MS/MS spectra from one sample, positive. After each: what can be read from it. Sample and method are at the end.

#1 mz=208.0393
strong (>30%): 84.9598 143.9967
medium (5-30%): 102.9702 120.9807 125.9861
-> Probably not a sample metabolite as such: calcium adduct ion, CaC7H10N3O2+. (p = 0.80). Retention 7.8 min.

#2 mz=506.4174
strong (>30%): 506.4171 [C29H57NNaO4+ (precursor)]
medium (5-30%): 270.2414 [C16H32NO2+] 292.2249 [C16H31NNaO2+]
weak (<5%): 83.9660 131.9391 216.2411
-> Ion formula probably C29H57NNaO4+. (p = 0.71). Retention 6.2 min.

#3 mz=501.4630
strong (>30%): 256.2267 [C15H30NO2+] 270.2422 [C16H32NO2+]
medium (5-30%): 92.0707 [C3H10NO2+] 228.1970 274.2373 [C15H32NO3+] 288.2524 [C16H34NO3+] 452.4091 [C28H54NO3+]
-> Ion formula probably C29H61N2O4+. (p = 0.58). Retention 6.1 min.

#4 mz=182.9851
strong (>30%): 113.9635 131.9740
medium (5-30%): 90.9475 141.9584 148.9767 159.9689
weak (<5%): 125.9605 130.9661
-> Likely inorganic or metal-containing ion. (p = 0.80). Retention 8.3 min.

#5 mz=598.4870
strong (>30%): 89.0596 133.0857
medium (5-30%): 85.1012 [C6H13+] 97.1008 [C7H13+] 117.0909 [C6H13O2+] 177.1118 370.2595 581.4603 [C31H65O9+]
weak (<5%): 87.0441 [C4H7O2+] 299.2943 [C19H39O2+]
-> Tentatively CCCCCCCCCCCCCCCOCCOCCOCCOCCOCCOCCOCCOCCO or a related isomer (C31H64O9, [M+NH4]+). (p = 0.68). Retention 5.8 min.
Chance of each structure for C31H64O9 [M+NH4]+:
- CCCCCCCCCCCCCCCOCCOCCOCCOCCOCCOCCOCCOCCO 0.68
- not listed 0.32

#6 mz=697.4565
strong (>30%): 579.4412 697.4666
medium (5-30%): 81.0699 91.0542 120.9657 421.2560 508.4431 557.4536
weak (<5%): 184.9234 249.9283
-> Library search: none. No confident formula. Low-mass fragments fit 91.0542 C7H7+, 81.0699 C6H9+. Possible markers: 91.0542 (benzyl or tropylium). Retention 6.6 min.

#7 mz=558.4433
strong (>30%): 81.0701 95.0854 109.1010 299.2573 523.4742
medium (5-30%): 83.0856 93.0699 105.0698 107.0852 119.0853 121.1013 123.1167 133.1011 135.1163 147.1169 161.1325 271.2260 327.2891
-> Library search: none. No confident formula. Low-mass fragments fit 161.1325 C12H17+, 147.1169 C11H15+, 135.1163 C10H15+, 133.1011 C10H13+, 123.1167 C9H15+, 121.1013 C9H13+, 119.0853 C9H11+, 109.1010 C8H13+, 107.0852 C8H11+, 105.0698 C8H9+, 95.0854 C7H11+, 93.0699 C7H9+, 83.0856 C6H11+, 81.0701 C6H9+. Retention 5.9 min.

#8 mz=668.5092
strong (>30%): 81.0700 [C6H9+] 95.0854 [C7H11+] 175.0599 [C7H11O5+] 299.2574 [C18H35O3+] 399.2737 [C22H39O6+]
medium (5-30%): 83.0855 [C6H11+] 85.1011 [C6H13+] 97.1011 [C7H13+] 101.0231 [C4H5O3+] 109.1011 [C8H13+] 111.1167 [C8H15+] 123.1166 [C9H15+] 133.1012 [C10H13+] 151.1480 [C11H19+] 217.1948 [C16H25+] 235.2059 [C16H27O+] 409.2577 [C23H37O6+] 533.4561 [C34H61O4+]
-> Ion formula probably C38H70NO8+. Retention 6.8 min.

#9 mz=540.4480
strong (>30%): 89.0597 133.0858
medium (5-30%): 85.1012 [C6H13+] 97.1009 [C7H13+] 117.0909 [C6H13O2+] 177.1121 285.2776 [C18H37O2+] 327.2001 [C14H31O8+] 340.3215 523.4182 [C28H59O8+]
weak (<5%): 329.3050
-> Tentatively CCCCCCCCCCCCCCOCCOCCOCCOCCOCCOCCOCCO or a related isomer (C28H58O8, [M+NH4]+). Class: Organooxygen compounds. (p = 0.52). Retention 5.7 min.
Chance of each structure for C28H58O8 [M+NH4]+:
- CCCCCCCCCCCCCCOCCOCCOCCOCCOCCOCCOCCO 0.52
- not listed 0.48

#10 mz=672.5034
strong (>30%): 119.0854 [C9H11+] 271.2271 [C16H31O3+] 371.2430 [C20H35O6+]
medium (5-30%): 81.0697 [C6H9+] 83.0856 [C6H11+] 95.0857 [C7H11+] 109.1013 [C8H13+] 120.0883 155.8546 175.0598 [C7H11O5+] 211.1561 423.2754 432.4551 [C30H58N+] 474.2975 475.4654
weak (<5%): 81.9533 101.0232 [C4H5O3+] 545.3724
-> Ion formula probably C37H70NO9+. (p = 0.64). Retention 6.2 min.

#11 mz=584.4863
strong (>30%): 299.2577 [C18H35O3+]
medium (5-30%): 81.0699 [C6H9+] 83.0853 [C6H11+] 85.1012 [C6H13+] 95.0855 [C7H11+] 97.1010 [C7H13+] 109.1009 [C8H13+] 113.0959 [C7H13O+] 121.1010 [C9H13+] 123.0804 [C8H11O+] 251.1990 325.2374 [C19H33O4+] 549.4468
weak (<5%): 210.2015
-> Ion formula probably C34H66NO6+. (p = 0.51). Retention 6.3 min.

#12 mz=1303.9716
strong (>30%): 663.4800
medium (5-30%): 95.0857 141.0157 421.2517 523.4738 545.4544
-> The ion is C74H136NaO16+. Another ion of the same compound would help confirm this. Much of the strong signal is not assigned to this ion. Retention 7.4 min.

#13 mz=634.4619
strong (>30%): 392.2410 [C20H35NNaO5+] 516.4385 634.4656 [C35H65NNaO7+ (precursor)]
medium (5-30%): 299.2580 [C18H35O3+] 324.0901 351.1418 [C16H24NaO7+] 493.4251 [C31H57O4+]
weak (<5%): 118.9082 140.9380 425.0930
-> Ion C35H65NNaO7+, likely [M+Na]+ of C35H65NO7; structure open. Another ion of the same compound would help confirm this. (p = 0.86). Retention 6.3 min.

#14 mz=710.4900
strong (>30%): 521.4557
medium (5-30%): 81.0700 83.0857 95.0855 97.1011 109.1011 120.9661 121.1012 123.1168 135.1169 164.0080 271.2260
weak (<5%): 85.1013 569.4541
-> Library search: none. No confident formula. Low-mass fragments fit 135.1169 C10H15+, 123.1168 C9H15+, 121.1012 C9H13+, 109.1011 C8H13+, 97.1011 C7H13+, 95.0855 C7H11+, 83.0857 C6H11+, 81.0700 C6H9+. Retention 7.7 min.

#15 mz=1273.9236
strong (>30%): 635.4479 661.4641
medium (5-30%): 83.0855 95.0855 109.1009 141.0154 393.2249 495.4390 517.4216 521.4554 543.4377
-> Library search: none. No confident formula. Low-mass fragments fit 109.1009 C8H13+, 95.0855 C7H11+, 83.0855 C6H11+. Retention 6.8 min.

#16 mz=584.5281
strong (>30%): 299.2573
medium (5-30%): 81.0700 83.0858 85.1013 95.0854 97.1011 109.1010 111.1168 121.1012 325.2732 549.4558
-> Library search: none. No confident formula. Low-mass fragments fit 121.1012 C9H13+, 111.1168 C8H15+, 109.1010 C8H13+, 97.1011 C7H13+, 95.0854 C7H11+, 85.1013 C6H13+, 83.0858 C6H11+, 81.0700 C6H9+. Retention 6.2 min.

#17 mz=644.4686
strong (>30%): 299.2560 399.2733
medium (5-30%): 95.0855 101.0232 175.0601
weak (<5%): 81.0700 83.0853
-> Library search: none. No confident formula. Low-mass fragments fit 101.0232 C4H5O3+, 95.0855 C7H11+. Retention 6.2 min.

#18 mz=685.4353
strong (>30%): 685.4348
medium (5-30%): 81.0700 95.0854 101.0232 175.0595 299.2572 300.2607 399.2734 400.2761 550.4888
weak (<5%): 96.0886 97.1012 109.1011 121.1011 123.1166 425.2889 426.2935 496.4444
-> The ion is C42H63NaO4P+. Another ion of the same compound would help confirm this. Retention 7.5 min.

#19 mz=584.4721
strong (>30%): 89.0597 [C4H9O2+] 133.0858 [C6H13O3+]
medium (5-30%): 85.1012 [C6H13+] 97.1011 [C7H13+] 117.0913 [C6H13O2+] 177.1119 [C8H17O4+] 285.2779 [C18H37O2+] 371.2293 549.4896 567.4448 [C30H63O9+]
weak (<5%): 83.0857 [C6H11+] 111.1168 [C8H15+]
-> Tentatively CCCCCCCCCCCCCCOCCOCCOCCOCCOCCOCCOCCOCCO or a related isomer (C30H62O9, [M+NH4]+). (p = 0.65). Retention 5.7 min.
Chance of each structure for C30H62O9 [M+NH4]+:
- CCCCCCCCCCCCCCOCCOCCOCCOCCOCCOCCOCCOCCO 0.65
- not listed 0.35

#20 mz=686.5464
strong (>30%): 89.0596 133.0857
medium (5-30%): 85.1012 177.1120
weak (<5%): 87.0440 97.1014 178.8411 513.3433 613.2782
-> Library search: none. No confident formula. Low-mass fragments fit 133.0857 C6H13O3+, 89.0596 C4H9O2+, 85.1012 C6H13+. Possible markers: 133.0857 (polyethylene glycol unit), 89.0596 (polyethylene glycol unit). Retention 5.8 min.

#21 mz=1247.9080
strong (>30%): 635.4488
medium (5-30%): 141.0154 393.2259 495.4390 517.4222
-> The ion is C70H128NaO16+. Another ion of the same compound would help confirm this. Much of the strong signal is not assigned to this ion. Retention 6.8 min.

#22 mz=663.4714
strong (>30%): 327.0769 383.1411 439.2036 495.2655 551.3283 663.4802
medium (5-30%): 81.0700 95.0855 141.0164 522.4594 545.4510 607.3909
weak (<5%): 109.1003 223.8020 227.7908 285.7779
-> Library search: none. No confident formula. Low-mass fragments fit 95.0855 C7H11+, 81.0700 C6H9+. Retention 7.5 min.

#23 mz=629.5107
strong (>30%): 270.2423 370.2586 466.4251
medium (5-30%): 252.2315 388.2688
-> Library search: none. Ranked ion formulas (unconfirmed): C35H69N2O7+ (86% of fragment height). Assuming C35H69N2O7+: main product ions: 466.4251 C29H56NO3+, 388.2688 C20H38NO6+, 370.2586 C20H36NO5+, 270.2423 C16H32NO2+, 252.2315 C16H30NO+. Retention 6.0 min.

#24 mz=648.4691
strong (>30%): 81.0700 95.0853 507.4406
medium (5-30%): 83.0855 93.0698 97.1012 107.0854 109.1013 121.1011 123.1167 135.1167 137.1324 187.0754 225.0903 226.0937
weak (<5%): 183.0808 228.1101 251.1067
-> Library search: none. Ranked ion formulas (unconfirmed): C34H66NO10+ (91% of fragment height). Low-mass fragments fit 137.1324 C10H17+, 135.1167 C10H15+, 123.1167 C9H15+, 121.1011 C9H13+, 109.1013 C8H13+, 107.0854 C8H11+, 97.1012 C7H13+, 95.0853 C7H11+, 93.0698 C7H9+, 83.0855 C6H11+, 81.0700 C6H9+. Retention 5.7 min.

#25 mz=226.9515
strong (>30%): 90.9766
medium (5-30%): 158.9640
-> Probably not a sample metabolite as such: salt cluster ion, C3HO4F3Na3+. (p = 0.97). Retention 7.7 min.

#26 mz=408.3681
strong (>30%): 89.0597 133.0857 195.1226 [C8H19O5+] 391.3416 [C22H47O5+]
medium (5-30%): 85.1013 [C6H13+] 107.0699 [C4H11O3+] 151.0962 [C6H15O4+] 177.1122 285.2787
-> Tentatively 2-[2-[2-(2-tetradecoxyethoxy)ethoxy]ethoxy]ethanol, CCCCCCCCCCCCCCOCCOCCOCCOCCO or a related isomer (C22H46O5, [M+NH4]+). Class: Organooxygen compounds. (p = 0.69). Retention 5.7 min.
Chance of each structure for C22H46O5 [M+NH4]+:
- 2-[2-[2-(2-tetradecoxyethoxy)ethoxy]ethoxy]ethanol, CCCCCCCCCCCCCCOCCOCCOCCOCCO 0.69
- not listed 0.31

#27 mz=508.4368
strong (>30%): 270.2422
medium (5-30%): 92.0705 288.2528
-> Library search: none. Ranked ion formulas (unconfirmed): C31H58NO4+ (100% of fragment height). Assuming C31H58NO4+: fragments: 288.2528 C16H34NO3+, 270.2422 C16H32NO2+, 92.0705 C3H10NO2+. Retention 6.0 min.

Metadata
Source: Bacillus cereus
Instrument: Q Exactive
Preparation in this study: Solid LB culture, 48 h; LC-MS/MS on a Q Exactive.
Sample metadata: medium: LB agar; genotype: cesPT mutant; time: 48 h; strain: AH187
Dataset: Baccereus
